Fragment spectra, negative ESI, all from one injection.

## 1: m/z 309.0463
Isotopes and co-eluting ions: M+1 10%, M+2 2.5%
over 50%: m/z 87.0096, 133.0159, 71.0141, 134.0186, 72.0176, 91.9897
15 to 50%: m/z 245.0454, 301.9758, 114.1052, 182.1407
Best ion formula, uncertain: C10H13O11-. This scan alone may not settle the call. Some main peaks are unassigned, so the spectrum may be mixed. Elutes at 470 s. CE 53.

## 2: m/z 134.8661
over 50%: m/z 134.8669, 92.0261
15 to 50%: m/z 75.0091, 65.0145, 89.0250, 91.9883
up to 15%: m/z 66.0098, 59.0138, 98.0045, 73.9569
Formula: undetermined. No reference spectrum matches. The spectrum may be mixed. Elutes at 480 s. CE 53.

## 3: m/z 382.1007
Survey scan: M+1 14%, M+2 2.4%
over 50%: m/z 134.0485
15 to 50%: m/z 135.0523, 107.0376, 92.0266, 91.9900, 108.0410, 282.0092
Ion C14H16N5O8-, likely [M-H]- of C14H17N5O8; structure open. Elutes at 490 s. CE 53.

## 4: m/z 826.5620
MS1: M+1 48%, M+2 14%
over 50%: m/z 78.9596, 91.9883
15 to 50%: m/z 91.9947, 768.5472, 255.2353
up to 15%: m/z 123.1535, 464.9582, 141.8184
Best ion formula, uncertain: C45H81NO10P-. This scan alone may not settle the call. Elutes at 490 s. CE 53.

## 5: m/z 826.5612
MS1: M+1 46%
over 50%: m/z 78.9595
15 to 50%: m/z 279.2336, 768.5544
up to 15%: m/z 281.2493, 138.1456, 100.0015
Best ion formula, uncertain: C45H81NO10P-. This scan alone may not settle the call. Elutes at 496 s. CE 53.

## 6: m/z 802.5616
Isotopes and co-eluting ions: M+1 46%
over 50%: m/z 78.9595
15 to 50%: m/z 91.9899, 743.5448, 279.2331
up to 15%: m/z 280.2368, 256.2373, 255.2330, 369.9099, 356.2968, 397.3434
Ion C43H81NO10P-, likely [M+HCOO]- of C42H80NO8P; structure open. This scan alone may not settle the call. Elutes at 496 s. CE 53.

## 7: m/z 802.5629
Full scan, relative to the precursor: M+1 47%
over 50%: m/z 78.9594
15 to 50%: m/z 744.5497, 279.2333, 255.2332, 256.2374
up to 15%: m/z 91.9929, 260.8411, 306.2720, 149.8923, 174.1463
Ion C43H81NO10P-, likely [M+HCOO]- of C42H80NO8P; structure open. This scan alone may not settle the call. Elutes at 500 s. CE 53.

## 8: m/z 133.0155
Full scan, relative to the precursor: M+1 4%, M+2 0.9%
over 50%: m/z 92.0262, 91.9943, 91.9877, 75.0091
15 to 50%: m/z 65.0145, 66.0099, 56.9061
Best ion formula, uncertain: C5HN4O-. This scan alone may not settle the call. Some main peaks are unassigned, so the spectrum may be mixed. Elutes at 500 s. CE 53.

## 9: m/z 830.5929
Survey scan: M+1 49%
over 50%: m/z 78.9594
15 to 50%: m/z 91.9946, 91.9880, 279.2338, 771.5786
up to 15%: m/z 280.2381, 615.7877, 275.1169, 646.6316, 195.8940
Best ion formula, uncertain: C45H85NO10P-. This scan alone may not settle the call. Elutes at 500 s. CE 53.

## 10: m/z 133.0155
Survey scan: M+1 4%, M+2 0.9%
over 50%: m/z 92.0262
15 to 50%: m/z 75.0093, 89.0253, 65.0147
Best ion formula, uncertain: C5HN4O-. Some main peaks are unassigned, so the spectrum may be mixed. Elutes at 503 s. CE 53.

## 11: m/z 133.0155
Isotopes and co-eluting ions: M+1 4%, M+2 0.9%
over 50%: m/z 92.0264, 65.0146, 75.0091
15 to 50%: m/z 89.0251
Best ion formula, uncertain: C5HN4O-. Some main peaks are unassigned, so the spectrum may be mixed. Elutes at 503 s. CE 53.

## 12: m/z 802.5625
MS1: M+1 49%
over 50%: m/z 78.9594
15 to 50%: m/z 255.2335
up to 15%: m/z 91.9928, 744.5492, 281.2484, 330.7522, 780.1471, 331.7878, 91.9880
Ion C43H81NO10P-, likely [M+HCOO]- of C42H80NO8P; structure open. Class: Glycerophospholipids. This scan alone may not settle the call. Elutes at 506 s. CE 53.

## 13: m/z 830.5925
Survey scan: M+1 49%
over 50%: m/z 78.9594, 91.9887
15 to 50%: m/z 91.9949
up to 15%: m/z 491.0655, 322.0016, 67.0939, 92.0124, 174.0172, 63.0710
Best ion formula, uncertain: C45H85NO10P-. This scan alone may not settle the call. Elutes at 506 s. CE 53.

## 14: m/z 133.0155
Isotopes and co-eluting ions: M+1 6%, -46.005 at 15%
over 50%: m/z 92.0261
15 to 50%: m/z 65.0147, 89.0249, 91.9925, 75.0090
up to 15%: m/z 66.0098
Best ion formula, uncertain: C5HN4O-. Some main peaks are unassigned, so the spectrum may be mixed. Elutes at 510 s. CE 53.

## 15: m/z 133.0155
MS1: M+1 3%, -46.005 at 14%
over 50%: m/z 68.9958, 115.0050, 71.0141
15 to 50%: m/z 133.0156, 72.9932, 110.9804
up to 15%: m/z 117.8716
Precursor loses H2O to 115.0050. Low-mass fragments fit 72.9932 C2HO3-, 71.0141 C3H3O2-. Formula: undetermined. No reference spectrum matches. Elutes at 513 s. CE 53.

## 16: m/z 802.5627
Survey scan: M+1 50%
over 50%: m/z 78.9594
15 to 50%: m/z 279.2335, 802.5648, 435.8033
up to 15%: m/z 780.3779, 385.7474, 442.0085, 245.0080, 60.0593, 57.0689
Ion C43H81NO10P-, likely [M+HCOO]- of C42H80NO8P; structure open. Class: Glycerophospholipids. This scan alone may not settle the call. Elutes at 519 s. CE 53.

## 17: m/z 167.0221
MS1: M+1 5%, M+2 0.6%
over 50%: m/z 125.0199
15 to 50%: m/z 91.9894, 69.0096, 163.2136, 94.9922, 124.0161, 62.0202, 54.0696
Precursor loses HNCO to 124.0161, C2H5NO2 to 91.9894. Low-mass fragments fit 69.0096 C2HN2O-. Formula: undetermined. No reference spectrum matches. Elutes at 526 s. CE 53.

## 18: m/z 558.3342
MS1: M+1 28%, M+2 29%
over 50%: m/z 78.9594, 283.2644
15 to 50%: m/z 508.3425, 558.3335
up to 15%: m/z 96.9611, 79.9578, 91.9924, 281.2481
A weak lead: LPC 18:0, C26H54NO7P, [M+Cl]-. Elutes at 539 s. CE 53.

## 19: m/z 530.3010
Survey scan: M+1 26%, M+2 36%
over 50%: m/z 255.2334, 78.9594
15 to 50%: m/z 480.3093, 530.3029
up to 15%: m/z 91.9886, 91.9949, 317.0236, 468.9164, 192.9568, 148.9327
Likely the lipid LPC 16:0 (C24H50NO7P, [M+Cl]-). Elutes at 539 s. CE 53.

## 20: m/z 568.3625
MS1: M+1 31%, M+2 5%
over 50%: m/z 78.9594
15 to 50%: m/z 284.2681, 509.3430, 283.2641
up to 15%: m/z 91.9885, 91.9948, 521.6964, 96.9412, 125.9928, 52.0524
Likely the lipid LPC 18:0 (C26H54NO7P, [M+HCOO]-). Elutes at 542 s. CE 53.

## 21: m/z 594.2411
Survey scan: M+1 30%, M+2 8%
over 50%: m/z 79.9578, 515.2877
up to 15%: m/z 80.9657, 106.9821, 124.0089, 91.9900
Ion C26H44NO10S2-, likely [M-H]- of C26H45NO10S2; structure open. Elutes at 542 s. CE 53.
Structure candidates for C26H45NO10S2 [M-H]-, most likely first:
- 3-Sulfocholyltaurine, CC(CCC(=O)NCCS(=O)(=O)O)C1CCC2C3C(O)CC4CC(OS(=O)(=O)O)CCC4(C)C3CC(O)C12C: 0.08
- CC(CCC(=O)NCCS(=O)(=O)O)C1CCC2C3C(OS(=O)(=O)O)C(O)C4CC(O)CCC4(C)C3CCC12C: 0.06
- none of these: 0.86

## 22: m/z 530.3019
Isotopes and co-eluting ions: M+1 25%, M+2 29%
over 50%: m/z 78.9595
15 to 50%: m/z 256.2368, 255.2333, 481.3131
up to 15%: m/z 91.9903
A weak lead: LPC 16:0, C24H50NO7P, [M+Cl]-. Elutes at 545 s. CE 53.

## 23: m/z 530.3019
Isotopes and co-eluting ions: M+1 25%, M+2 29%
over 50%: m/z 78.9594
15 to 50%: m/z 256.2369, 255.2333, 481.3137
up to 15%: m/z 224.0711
A weak lead: LPC 16:0, C24H50NO7P, [M+Cl]-. Elutes at 545 s. CE 53.

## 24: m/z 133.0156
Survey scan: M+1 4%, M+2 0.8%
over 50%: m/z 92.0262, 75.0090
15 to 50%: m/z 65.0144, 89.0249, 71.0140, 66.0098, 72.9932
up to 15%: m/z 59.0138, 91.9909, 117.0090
Precursor loses CO2 to 89.0249. Ion formula C4H5O5-; adduct and structure open. Elutes at 564 s. CE 53.

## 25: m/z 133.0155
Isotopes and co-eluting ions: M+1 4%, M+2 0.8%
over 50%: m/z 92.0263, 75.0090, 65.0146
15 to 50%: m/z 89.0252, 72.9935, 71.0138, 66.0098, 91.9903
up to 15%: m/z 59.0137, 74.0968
Precursor loses CO2 to 89.0252, C2H4O2 to 72.9935. Ion formula C4H5O5-; adduct and structure open. Elutes at 564 s. CE 53.

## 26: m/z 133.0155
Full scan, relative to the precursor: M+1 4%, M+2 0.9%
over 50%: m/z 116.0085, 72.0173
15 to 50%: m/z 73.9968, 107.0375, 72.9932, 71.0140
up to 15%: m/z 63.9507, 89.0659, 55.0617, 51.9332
Best ion formula, uncertain: C5HN4O-. This scan alone may not settle the call. Some main peaks are unassigned, so the spectrum may be mixed. Elutes at 574 s. CE 53.

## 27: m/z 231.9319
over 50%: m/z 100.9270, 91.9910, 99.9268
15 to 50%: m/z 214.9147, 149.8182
Reads as inorganic or metal-containing ion. Elutes at 581 s. CE 53.

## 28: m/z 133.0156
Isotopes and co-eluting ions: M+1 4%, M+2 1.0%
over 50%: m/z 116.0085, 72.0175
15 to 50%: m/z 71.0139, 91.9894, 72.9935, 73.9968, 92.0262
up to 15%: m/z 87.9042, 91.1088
Best ion formula, uncertain: C5HN4O-. This scan alone may not settle the call. Some main peaks are unassigned, so the spectrum may be mixed. Elutes at 600 s. CE 53.

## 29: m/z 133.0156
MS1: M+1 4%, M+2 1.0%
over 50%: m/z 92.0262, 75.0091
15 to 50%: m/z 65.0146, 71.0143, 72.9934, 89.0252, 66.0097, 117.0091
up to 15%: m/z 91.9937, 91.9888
Precursor loses CO2 to 89.0252. Ion formula C4H5O5-; adduct and structure open. Some main peaks are unassigned, so the spectrum may be mixed. Elutes at 600 s. CE 53.

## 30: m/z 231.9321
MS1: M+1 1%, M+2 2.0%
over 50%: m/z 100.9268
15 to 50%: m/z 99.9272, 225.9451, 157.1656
Reads as inorganic or metal-containing ion. Elutes at 606 s. CE 53.

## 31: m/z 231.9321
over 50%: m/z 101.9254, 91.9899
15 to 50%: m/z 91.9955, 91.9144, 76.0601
Reads as inorganic or metal-containing ion. This scan alone may not settle the call. Elutes at 619 s. CE 53.

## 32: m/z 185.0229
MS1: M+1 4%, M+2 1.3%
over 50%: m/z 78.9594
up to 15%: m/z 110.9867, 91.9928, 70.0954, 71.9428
Reads as inorganic or metal-containing ion. Elutes at 623 s. CE 53.

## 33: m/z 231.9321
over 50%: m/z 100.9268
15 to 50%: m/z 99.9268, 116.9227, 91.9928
Reads as inorganic or metal-containing ion. Elutes at 632 s. CE 53.

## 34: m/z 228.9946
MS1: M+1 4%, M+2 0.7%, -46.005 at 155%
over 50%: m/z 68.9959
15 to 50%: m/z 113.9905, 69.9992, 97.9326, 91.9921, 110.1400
Best ion formula, uncertain: C4H3F6O4-. This ion alone may not settle the call. Elutes at 635 s. CE 53.

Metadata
Sample origin: Mus musculus
Acquired on: Thermo Q Exactive Orbitrap
Study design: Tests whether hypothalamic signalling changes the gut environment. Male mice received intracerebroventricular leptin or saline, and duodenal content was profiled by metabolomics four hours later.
Material: duodenum intestinal content
Treatment: vehicle (saline)
Time: 4 h after injection
Run details: treatment group: Vehicle; sample source: Intestinal content
Project: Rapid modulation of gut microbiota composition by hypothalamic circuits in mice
